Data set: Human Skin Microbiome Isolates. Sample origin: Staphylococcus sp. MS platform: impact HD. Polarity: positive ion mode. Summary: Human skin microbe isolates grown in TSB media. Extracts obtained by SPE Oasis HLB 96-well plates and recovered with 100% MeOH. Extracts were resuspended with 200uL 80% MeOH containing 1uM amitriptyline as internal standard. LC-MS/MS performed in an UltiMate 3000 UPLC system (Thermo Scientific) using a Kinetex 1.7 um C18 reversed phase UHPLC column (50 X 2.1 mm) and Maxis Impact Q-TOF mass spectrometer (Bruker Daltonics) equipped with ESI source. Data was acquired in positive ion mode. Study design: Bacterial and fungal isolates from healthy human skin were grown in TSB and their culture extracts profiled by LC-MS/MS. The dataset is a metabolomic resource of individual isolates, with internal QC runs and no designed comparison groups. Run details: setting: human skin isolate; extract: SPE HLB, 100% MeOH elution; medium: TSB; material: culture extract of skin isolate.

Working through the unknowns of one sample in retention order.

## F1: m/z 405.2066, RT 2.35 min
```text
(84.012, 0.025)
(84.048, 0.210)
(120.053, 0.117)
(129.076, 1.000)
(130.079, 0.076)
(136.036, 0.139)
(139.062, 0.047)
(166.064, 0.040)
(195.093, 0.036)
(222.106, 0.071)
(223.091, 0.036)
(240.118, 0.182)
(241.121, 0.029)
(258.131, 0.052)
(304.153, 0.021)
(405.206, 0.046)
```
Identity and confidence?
Probably not a sample metabolite as such: magnesium adduct ion, MgC14H34N2O8Na+.

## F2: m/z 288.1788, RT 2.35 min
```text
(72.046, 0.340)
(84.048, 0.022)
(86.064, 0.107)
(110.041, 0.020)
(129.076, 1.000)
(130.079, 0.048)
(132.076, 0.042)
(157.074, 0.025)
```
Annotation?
Probably not a sample metabolite as such: magnesium adduct ion, MgC13H28O5+.

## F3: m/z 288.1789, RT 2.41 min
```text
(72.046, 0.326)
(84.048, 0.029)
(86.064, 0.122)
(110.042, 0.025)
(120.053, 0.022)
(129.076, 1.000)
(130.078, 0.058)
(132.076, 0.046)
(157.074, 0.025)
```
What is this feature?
Probably not a sample metabolite as such: magnesium adduct ion, MgC13H28O5+.

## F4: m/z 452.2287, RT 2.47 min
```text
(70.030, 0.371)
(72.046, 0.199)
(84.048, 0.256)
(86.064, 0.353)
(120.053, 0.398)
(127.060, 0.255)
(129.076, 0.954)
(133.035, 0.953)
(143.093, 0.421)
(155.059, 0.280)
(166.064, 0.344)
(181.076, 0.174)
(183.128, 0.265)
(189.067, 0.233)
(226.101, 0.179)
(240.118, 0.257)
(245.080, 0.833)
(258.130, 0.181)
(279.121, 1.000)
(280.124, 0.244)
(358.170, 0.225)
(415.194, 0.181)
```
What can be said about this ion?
Small ions: 143.093 C5H11N4O+. Formula: undetermined. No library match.

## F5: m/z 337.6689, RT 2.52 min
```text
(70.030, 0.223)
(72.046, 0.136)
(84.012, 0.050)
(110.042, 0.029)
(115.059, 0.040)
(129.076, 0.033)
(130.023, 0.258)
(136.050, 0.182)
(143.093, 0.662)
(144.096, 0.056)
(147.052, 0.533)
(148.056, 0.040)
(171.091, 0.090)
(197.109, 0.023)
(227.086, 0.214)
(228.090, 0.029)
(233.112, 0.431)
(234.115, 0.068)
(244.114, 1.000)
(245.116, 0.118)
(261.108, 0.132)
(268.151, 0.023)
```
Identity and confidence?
Small ions: 136.050 C6H6N3O+. Formula: undetermined. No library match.

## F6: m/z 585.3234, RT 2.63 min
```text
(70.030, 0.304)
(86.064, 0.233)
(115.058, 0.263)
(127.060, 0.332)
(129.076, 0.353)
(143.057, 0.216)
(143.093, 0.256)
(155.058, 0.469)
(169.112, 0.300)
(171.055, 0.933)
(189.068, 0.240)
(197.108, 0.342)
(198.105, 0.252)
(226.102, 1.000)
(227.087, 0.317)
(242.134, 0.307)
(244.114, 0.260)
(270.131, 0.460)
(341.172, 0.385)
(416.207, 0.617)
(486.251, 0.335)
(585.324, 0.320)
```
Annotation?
Small ions: 143.093 C5H11N4O+. Formula: undetermined. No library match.

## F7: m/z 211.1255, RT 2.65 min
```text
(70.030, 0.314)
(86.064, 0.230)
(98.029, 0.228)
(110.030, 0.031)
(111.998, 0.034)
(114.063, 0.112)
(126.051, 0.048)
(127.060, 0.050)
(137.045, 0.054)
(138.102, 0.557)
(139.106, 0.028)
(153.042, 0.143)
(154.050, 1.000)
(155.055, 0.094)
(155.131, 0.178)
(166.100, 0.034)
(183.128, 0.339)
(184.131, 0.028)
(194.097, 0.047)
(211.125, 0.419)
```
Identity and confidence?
Formula: undetermined. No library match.

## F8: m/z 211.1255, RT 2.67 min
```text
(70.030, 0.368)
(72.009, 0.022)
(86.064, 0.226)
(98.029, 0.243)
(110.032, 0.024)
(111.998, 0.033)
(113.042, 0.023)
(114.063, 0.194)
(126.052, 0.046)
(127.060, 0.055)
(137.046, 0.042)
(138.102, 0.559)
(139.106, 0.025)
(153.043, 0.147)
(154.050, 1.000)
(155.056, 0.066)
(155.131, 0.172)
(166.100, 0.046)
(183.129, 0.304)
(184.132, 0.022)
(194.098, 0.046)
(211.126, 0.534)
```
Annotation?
Formula: undetermined. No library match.

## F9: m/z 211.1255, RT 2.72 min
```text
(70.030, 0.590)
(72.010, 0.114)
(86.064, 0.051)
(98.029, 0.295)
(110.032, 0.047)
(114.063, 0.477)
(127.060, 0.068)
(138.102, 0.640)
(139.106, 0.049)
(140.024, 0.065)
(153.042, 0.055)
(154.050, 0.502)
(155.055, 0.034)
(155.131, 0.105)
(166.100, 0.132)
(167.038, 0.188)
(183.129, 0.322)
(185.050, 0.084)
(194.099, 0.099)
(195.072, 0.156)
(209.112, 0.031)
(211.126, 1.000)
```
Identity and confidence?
Mass differences fit NH3 to 194.099. Formula: undetermined. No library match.

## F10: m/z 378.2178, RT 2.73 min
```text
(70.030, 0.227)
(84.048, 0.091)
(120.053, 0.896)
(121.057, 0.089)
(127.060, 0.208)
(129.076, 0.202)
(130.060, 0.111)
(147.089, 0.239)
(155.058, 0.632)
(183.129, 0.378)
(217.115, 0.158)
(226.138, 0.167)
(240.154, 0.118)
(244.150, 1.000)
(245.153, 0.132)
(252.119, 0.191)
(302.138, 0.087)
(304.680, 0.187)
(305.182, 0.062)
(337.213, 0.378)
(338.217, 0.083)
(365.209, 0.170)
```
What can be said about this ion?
Formula: undetermined. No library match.

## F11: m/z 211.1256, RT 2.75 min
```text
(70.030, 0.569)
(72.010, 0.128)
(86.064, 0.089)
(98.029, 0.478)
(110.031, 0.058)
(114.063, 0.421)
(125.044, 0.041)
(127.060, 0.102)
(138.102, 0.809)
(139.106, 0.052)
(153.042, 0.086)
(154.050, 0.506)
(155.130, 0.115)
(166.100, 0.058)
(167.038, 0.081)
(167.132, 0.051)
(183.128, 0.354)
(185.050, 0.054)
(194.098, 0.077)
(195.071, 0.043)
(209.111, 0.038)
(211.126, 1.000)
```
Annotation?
Formula: undetermined. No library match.

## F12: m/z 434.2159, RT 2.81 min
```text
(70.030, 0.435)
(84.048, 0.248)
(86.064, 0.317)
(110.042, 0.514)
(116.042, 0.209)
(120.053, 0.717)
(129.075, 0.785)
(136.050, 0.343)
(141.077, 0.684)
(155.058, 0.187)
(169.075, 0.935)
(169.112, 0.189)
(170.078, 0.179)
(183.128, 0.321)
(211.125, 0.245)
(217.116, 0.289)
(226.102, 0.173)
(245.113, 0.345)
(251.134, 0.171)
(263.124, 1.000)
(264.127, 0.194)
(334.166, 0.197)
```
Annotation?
Small ions: 141.077 C5H9N4O+, 136.050 C6H6N3O+. Formula: undetermined. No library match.

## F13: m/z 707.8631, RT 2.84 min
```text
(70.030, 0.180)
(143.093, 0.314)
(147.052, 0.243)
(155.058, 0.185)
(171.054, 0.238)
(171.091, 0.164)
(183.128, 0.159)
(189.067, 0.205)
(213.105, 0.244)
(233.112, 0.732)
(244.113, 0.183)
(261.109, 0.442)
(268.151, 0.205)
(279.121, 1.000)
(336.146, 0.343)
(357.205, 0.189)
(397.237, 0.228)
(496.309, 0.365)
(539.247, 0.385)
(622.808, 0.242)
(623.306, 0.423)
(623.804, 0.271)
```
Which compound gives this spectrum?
Small ions: 171.091 C11H11N2+, 143.093 C5H11N4O+. Formula: undetermined. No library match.

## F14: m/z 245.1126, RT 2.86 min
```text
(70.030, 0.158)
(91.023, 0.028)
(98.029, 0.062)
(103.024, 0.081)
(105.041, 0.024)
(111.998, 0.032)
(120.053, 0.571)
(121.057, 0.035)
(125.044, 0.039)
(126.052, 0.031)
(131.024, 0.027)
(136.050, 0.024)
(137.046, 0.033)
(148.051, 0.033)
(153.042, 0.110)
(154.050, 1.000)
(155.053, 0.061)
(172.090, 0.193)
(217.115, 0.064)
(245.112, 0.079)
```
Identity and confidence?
Mass differences fit C3H9NO2 to 154.050. Small ions: 154.050 C7H8NO3+. Formula: undetermined. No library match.

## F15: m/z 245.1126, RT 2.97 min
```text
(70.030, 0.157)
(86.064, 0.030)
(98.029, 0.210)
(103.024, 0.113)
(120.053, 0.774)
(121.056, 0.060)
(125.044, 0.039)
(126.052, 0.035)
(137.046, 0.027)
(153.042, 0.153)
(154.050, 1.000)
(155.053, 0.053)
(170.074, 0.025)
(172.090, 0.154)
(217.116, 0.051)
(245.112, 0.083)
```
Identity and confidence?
Mass differences fit C3H9NO2 to 154.050. Small ions: 154.050 C7H8NO3+. Formula: undetermined. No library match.

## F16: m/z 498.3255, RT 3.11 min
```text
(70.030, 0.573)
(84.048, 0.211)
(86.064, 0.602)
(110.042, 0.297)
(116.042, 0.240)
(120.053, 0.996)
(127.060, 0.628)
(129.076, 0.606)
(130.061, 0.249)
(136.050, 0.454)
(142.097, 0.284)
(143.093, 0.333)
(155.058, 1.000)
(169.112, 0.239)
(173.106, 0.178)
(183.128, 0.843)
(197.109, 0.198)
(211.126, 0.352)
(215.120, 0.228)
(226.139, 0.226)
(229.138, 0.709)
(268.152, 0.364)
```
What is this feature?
Formula: undetermined. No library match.

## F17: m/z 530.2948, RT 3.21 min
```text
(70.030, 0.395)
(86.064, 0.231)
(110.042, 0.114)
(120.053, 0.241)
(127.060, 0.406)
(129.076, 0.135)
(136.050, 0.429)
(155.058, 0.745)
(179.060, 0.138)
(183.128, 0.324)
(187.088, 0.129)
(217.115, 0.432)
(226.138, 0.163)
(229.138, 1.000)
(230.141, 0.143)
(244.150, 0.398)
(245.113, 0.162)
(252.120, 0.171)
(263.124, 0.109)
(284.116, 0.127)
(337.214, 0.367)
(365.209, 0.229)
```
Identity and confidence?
Small ions: 136.050 C6H6N3O+. Formula: undetermined. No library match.

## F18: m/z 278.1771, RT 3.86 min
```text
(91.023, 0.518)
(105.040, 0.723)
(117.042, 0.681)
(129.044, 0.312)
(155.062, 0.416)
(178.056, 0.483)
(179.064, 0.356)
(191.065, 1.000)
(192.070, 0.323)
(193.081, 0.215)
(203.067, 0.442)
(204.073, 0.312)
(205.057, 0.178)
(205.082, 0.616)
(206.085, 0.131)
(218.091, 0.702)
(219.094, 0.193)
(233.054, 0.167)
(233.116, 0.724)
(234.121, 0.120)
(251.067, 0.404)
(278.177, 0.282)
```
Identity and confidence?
Formula: undetermined. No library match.

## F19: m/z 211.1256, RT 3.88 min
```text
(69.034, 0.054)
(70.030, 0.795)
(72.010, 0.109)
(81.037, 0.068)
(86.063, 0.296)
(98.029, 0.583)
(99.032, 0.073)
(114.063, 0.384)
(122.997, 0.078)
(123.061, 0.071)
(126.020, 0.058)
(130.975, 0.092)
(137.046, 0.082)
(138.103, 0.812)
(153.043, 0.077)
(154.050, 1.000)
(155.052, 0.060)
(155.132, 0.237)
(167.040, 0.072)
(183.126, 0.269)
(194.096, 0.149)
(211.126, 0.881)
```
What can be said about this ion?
Formula: undetermined. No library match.

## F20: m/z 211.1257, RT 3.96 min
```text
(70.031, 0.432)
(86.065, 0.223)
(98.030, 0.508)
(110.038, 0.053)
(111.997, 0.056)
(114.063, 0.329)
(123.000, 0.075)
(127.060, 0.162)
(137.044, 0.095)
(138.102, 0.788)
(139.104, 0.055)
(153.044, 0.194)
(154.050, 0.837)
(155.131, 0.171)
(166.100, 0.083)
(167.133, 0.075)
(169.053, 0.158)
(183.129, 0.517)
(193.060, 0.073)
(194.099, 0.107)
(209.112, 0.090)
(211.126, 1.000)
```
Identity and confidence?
Mass differences fit NH3 to 194.099. Formula: undetermined. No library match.

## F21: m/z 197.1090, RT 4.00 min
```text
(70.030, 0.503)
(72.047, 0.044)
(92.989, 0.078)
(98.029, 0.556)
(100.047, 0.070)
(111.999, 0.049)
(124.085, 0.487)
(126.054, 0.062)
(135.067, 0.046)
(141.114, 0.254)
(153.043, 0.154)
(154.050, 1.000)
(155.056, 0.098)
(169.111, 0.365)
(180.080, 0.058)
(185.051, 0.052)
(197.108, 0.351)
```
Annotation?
Formula: undetermined. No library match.

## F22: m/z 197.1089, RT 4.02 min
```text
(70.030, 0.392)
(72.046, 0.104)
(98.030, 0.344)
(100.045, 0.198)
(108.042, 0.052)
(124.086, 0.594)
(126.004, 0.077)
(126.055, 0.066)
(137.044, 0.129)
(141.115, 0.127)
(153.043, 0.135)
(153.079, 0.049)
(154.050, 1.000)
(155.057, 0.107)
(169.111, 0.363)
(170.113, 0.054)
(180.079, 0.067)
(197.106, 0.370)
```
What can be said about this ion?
Formula: undetermined. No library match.
